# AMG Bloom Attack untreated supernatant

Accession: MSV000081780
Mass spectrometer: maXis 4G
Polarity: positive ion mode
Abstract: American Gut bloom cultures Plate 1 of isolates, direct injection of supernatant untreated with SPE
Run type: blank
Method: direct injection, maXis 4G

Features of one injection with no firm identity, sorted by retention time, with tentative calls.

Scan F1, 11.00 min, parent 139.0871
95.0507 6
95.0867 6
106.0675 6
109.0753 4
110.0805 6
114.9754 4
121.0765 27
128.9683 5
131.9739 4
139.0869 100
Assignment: Likely formula C7H10N2O ([M+H]+, ion C7H11N2O+).

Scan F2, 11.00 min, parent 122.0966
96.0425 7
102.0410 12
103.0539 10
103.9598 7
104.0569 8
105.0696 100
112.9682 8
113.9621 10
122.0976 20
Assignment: The ion is C8H12N+. Class: Benzene and substituted derivatives. A better scan would help confirm this.
Annotated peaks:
  122.0976 precursor
  105.0696 C8H9+ (NH3 lost)

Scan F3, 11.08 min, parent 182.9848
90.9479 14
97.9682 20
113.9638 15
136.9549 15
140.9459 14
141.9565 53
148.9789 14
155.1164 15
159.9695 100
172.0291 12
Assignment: Likely inorganic or metal-containing ion. A better scan would help confirm this.

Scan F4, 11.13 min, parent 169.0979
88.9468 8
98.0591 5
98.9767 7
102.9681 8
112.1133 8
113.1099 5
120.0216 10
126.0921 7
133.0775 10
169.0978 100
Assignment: Likely formula C8H12N2O2 ([M+H]+, ion C8H13N2O2+).

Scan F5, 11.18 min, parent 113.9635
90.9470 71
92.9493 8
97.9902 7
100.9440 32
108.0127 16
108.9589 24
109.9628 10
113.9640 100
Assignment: Likely inorganic or metal-containing ion.

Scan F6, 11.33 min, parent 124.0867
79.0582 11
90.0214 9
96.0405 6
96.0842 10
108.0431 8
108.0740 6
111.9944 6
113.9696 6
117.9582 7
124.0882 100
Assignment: Tentative composition C6H10N3+. A better scan would help confirm this.

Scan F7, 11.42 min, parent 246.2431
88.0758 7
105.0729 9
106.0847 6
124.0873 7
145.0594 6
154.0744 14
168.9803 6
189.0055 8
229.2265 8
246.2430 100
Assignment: Tentative composition C14H32NO2+. A better scan would help confirm this.

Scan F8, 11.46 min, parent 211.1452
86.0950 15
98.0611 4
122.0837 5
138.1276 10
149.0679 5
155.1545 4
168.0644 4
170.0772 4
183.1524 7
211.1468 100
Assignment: By mass alone: 155.1545 C9H19N2+, 138.1276 C9H16N+, 98.0611 C5H8NO+.

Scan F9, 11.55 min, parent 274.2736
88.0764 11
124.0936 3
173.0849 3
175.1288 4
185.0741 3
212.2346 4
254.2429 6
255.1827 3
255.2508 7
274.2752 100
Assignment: The ion is C16H36NO2+. A better scan would help confirm this.

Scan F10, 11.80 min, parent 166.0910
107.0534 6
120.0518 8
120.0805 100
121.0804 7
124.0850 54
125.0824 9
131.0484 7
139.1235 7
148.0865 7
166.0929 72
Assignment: Unassigned.

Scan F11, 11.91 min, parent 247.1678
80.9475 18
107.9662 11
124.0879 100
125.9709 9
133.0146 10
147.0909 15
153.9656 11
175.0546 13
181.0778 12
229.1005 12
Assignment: Tentative composition C12H19N6+. A better scan would help confirm this.
Annotated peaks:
  147.0909 C9H11N2+ (C3H8N4 lost)
  124.0879 C6H10N3+ (C6H9N3 lost)

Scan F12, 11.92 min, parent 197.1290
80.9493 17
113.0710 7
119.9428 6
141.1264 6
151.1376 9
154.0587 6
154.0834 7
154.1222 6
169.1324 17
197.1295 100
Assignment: Tentative composition C10H17N2O2+. A better scan would help confirm this.

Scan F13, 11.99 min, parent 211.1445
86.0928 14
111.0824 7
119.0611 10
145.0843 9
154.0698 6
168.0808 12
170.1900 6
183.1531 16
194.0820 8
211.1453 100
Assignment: Likely formula C11H18N2O2 ([M+H]+, ion C11H19N2O2+).

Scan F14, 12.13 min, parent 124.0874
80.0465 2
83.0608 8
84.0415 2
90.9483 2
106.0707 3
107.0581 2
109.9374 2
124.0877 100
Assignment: The ion is C6H10N3+.

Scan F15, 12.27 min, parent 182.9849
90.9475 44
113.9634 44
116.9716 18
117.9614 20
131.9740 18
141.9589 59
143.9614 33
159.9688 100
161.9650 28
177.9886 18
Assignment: Likely inorganic or metal-containing ion. A better scan would help confirm this.

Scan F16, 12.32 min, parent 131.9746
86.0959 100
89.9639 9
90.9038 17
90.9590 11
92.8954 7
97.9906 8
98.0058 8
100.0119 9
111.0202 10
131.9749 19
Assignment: Probably not a sample metabolite as such: iron adduct ion, FeC2H6NO2+. A better scan would help confirm this.

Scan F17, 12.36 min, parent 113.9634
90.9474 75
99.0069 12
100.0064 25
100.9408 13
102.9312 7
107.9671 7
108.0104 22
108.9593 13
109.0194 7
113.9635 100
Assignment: Probably not a sample metabolite as such: iron adduct ion, FeC2H4NO+. A better scan would help confirm this.

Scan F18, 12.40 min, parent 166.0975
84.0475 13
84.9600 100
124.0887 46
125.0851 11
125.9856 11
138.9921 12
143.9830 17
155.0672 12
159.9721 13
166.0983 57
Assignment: Tentative composition C8H12N3O+. A better scan would help confirm this. Much of the strong signal is not assigned to this ion.

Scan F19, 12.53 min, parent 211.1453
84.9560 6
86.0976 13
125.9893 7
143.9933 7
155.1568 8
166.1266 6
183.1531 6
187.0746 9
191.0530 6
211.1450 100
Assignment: The ion is C11H19N2O2+. A better scan would help confirm this.

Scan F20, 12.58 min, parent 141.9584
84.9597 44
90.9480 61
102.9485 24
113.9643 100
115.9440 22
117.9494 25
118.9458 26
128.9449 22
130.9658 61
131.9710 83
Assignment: Likely inorganic or metal-containing ion. A better scan would help confirm this.

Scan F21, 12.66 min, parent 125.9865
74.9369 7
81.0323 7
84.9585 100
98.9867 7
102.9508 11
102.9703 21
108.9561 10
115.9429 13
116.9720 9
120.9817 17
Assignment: Likely inorganic or metal-containing ion.

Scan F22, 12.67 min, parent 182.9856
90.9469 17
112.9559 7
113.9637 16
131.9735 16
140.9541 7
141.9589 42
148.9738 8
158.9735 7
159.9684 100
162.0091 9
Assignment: Likely inorganic or metal-containing ion.

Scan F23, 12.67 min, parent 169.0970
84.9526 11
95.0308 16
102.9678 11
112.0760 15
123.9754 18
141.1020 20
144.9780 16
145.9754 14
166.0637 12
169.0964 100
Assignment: Tentative composition C8H13N2O2+. A better scan would help confirm this.

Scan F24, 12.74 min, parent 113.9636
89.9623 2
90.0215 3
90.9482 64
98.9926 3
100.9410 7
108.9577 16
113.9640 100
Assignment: Likely inorganic or metal-containing ion.

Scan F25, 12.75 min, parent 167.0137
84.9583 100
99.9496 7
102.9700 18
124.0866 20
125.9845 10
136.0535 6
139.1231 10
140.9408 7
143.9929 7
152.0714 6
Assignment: Probably not a sample metabolite as such: calcium adduct ion, CaC5H7N2O2+.

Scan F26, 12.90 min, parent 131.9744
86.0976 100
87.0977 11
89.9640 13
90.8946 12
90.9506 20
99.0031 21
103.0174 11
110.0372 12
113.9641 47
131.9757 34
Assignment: Probably not a sample metabolite as such: iron adduct ion, FeC2H6NO2+. A better scan would help confirm this.

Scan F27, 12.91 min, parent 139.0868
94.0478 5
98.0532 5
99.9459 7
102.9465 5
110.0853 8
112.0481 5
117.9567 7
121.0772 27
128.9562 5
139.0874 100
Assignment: Likely formula C7H10N2O ([M+H]+, ion C7H11N2O+).
